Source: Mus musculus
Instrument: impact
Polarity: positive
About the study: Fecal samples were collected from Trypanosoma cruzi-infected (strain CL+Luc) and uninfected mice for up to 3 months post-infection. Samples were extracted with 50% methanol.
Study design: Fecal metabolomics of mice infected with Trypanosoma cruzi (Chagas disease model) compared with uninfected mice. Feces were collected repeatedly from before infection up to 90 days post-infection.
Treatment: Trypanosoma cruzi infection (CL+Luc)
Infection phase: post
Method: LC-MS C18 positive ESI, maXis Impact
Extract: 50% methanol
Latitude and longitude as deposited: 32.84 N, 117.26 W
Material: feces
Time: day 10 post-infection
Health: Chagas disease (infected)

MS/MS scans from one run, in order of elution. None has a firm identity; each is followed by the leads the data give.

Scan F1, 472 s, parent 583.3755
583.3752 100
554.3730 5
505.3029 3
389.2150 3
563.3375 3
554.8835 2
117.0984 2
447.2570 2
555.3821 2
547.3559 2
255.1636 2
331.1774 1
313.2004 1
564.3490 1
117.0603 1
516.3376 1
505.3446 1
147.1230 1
Neutral losses: CO to 555.3821, 2 H2O to 547.3559. No formula scored well. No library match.

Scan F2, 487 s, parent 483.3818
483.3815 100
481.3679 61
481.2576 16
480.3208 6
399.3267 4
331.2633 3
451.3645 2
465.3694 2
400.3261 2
Tentative composition C30H52NaO3+. This scan alone may not settle the call.

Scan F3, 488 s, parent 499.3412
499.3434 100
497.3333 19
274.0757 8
Tentative composition C29H48NaO5+. This scan alone may not settle the call.

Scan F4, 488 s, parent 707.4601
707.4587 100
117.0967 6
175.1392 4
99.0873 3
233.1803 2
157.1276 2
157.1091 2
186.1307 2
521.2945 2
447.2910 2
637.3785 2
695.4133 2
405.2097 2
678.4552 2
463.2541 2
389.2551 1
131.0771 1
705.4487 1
Tentative composition C34H68NaO13+. This scan alone may not settle the call.

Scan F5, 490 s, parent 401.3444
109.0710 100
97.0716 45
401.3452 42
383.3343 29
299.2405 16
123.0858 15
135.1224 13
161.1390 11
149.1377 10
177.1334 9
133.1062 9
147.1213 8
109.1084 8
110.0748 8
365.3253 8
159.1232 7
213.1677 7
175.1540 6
Ion C27H45O2+, likely [M+H]+ of C27H44O2; structure open. Some main peaks are unassigned, so the spectrum may be mixed.

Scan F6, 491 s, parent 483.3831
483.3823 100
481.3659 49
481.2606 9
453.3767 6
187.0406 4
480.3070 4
Tentative composition C30H52NaO3+. This scan alone may not settle the call.

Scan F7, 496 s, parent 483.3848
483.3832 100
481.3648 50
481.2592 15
Tentative composition C30H52NaO3+. This scan alone may not settle the call.

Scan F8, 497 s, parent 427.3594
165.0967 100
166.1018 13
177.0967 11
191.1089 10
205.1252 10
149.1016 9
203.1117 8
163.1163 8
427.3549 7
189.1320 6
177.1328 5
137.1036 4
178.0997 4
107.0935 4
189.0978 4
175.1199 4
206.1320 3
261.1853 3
Tentative composition C29H47O2+. This scan alone may not settle the call. Some main peaks are unassigned, so the spectrum may be mixed.

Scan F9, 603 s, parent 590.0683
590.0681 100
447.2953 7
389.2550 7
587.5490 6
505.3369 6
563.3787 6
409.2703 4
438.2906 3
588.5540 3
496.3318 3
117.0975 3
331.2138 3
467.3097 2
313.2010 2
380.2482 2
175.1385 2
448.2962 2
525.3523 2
Likely inorganic or metal-containing ion. This scan alone may not settle the call. (p = 0.78)

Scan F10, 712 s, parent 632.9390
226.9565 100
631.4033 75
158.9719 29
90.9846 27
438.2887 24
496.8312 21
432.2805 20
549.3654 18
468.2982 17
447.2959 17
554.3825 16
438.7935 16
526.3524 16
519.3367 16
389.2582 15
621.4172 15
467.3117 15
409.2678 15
Likely inorganic or metal-containing ion. This scan alone may not settle the call. (p = 0.77)

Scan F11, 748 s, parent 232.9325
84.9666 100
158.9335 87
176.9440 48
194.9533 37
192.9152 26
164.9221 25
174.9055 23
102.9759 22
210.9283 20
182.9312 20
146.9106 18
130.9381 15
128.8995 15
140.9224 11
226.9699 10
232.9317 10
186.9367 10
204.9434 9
Likely inorganic or metal-containing ion. (p = 0.80)
